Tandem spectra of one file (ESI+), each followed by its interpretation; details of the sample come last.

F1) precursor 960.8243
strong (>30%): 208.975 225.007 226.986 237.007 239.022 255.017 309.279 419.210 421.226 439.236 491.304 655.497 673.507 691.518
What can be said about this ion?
Formula: undetermined. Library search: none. Retention 1659 s.

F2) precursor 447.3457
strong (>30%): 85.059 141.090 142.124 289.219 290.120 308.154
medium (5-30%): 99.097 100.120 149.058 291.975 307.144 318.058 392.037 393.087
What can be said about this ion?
Tentative composition C28H47O4+. Some main peaks are unassigned, so the spectrum may be mixed. Retention 1662 s.

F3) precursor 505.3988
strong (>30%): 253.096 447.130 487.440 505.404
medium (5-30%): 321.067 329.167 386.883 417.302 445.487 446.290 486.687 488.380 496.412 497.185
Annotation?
Tentative composition C30H53N2O4+. A better scan would help confirm this. Retention 1668 s.

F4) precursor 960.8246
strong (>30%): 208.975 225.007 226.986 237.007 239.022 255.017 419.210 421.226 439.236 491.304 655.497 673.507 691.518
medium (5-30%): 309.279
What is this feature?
Formula: undetermined. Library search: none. Retention 1668 s.

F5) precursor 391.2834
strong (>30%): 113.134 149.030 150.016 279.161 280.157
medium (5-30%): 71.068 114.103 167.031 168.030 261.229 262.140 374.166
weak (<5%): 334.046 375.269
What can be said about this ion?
C24H39O4+; most likely C24H38O4 as [M+H]+. No structure assigned. Some main peaks are unassigned, so the spectrum may be mixed. Retention 1686 s.

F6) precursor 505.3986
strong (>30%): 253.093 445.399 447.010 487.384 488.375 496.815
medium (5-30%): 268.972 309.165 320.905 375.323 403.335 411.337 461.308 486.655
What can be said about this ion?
Losses from the precursor: NH3 to 488.375. Tentative composition C30H53N2O4+. Retention 1688 s.

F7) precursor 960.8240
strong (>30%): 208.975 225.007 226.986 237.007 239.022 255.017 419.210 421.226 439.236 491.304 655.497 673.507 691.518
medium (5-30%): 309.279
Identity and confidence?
Formula: undetermined. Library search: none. Retention 1690 s.

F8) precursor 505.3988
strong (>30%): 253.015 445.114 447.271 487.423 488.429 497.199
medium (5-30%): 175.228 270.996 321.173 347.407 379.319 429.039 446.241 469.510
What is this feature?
Tentative composition C30H53N2O4+. A better scan would help confirm this. Retention 1696 s.

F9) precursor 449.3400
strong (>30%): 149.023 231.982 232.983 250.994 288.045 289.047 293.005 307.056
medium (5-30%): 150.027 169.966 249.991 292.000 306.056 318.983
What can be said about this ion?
Tentative composition C26H45N2O4+. A better scan would help confirm this. Some main peaks are unassigned, so the spectrum may be mixed. Retention 1698 s.

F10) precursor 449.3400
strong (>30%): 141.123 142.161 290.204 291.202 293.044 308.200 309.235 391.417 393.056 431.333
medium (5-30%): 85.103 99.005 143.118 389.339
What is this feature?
Tentative composition C26H45N2O4+. A better scan would help confirm this. Some main peaks are unassigned, so the spectrum may be mixed. Retention 1698 s.

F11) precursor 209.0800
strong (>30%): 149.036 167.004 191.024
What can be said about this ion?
Reads as calcium adduct ion (CaC5H17N2O4+). Confidence 0.75. Retention 1702 s.

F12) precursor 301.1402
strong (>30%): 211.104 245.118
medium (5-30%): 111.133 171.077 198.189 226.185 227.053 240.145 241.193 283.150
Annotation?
Tentative composition C16H22NaO4+. A better scan would help confirm this. Retention 1704 s.

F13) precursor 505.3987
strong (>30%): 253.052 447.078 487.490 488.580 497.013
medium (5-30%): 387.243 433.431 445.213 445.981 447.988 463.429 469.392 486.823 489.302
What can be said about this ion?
Tentative composition C30H53N2O4+. A better scan would help confirm this. Some main peaks are unassigned, so the spectrum may be mixed. Retention 1706 s.

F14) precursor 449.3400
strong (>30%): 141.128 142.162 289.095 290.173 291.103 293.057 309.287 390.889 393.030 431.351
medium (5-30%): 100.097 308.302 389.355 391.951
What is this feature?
By mass alone: 141.128 C9H17O+. Formula: undetermined. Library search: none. Retention 1707 s.

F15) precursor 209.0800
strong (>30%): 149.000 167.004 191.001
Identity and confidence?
Reads as calcium adduct ion (CaC5H17N2O4+). A better scan would help confirm this. Confidence 0.70. Retention 1712 s.

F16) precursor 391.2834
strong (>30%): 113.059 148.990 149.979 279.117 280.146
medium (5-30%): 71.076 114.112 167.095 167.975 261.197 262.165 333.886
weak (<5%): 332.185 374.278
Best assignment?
Tentative composition C24H39O4+. A better scan would help confirm this. Some main peaks are unassigned, so the spectrum may be mixed. Retention 1715 s.

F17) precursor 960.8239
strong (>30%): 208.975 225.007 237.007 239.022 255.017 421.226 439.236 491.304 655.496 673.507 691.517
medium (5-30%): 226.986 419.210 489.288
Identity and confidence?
Tentative composition C57H111NNaO8+. Another ion of the same compound would help confirm this. Retention 1719 s.

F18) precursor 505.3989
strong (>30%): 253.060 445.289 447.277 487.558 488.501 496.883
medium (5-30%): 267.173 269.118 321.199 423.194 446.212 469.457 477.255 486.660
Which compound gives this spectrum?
Tentative composition C30H53N2O4+. A better scan would help confirm this. Retention 1728 s.

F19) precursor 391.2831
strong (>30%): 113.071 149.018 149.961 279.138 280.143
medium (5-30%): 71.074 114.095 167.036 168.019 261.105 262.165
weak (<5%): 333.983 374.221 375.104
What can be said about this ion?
Tentative composition C24H39O4+. A better scan would help confirm this. Some main peaks are unassigned, so the spectrum may be mixed. Retention 1734 s.

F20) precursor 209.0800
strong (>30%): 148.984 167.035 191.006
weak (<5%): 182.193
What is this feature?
Tentative composition C11H13O4+. Some main peaks are unassigned, so the spectrum may be mixed. Retention 1741 s.

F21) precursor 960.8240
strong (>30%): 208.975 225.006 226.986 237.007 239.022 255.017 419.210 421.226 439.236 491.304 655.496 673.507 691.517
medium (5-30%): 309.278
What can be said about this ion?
Tentative composition C57H111NNaO8+. Another ion of the same compound would help confirm this. Retention 1748 s.

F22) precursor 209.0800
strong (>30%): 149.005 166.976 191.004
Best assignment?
The ion is C11H13O4+. A better scan would help confirm this. Some main peaks are unassigned, so the spectrum may be mixed. Retention 1752 s.

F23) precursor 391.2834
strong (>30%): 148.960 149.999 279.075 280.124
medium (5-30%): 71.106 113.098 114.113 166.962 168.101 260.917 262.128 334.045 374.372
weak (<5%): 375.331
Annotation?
Tentative composition C24H39O4+. A better scan would help confirm this. Some main peaks are unassigned, so the spectrum may be mixed. Retention 1754 s.

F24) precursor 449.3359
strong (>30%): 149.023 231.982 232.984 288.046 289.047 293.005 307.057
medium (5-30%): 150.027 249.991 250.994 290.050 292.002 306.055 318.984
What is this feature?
Tentative composition C26H45N2O4+. A better scan would help confirm this. Some main peaks are unassigned, so the spectrum may be mixed. Retention 1756 s.

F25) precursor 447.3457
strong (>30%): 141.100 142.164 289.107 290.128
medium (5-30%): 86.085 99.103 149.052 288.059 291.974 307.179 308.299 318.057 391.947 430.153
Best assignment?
Tentative composition C28H47O4+. A better scan would help confirm this. Some main peaks are unassigned, so the spectrum may be mixed. Retention 1758 s.

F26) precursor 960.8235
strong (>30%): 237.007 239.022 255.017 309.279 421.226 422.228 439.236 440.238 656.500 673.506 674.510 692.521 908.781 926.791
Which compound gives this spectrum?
Tentative composition C57H111NNaO8+. Another ion of the same compound would help confirm this. Retention 1758 s.

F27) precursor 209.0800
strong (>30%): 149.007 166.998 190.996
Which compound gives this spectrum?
Tentative composition C11H13O4+. A better scan would help confirm this. Some main peaks are unassigned, so the spectrum may be mixed. Retention 1762 s.

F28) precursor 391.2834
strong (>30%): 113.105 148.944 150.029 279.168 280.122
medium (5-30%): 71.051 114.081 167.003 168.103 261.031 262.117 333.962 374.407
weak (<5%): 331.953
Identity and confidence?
Tentative composition C24H39O4+. A better scan would help confirm this. Some main peaks are unassigned, so the spectrum may be mixed. Retention 1764 s.

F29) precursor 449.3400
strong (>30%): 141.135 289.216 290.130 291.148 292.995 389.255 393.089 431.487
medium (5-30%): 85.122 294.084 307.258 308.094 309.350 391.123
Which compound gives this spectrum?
Tentative composition C26H45N2O4+. A better scan would help confirm this. Retention 1766 s.

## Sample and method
Instrument: LTQ Velos ETD
Sample: run type: blank; method: LC-MS/MS lipidomics, positive mode
Study: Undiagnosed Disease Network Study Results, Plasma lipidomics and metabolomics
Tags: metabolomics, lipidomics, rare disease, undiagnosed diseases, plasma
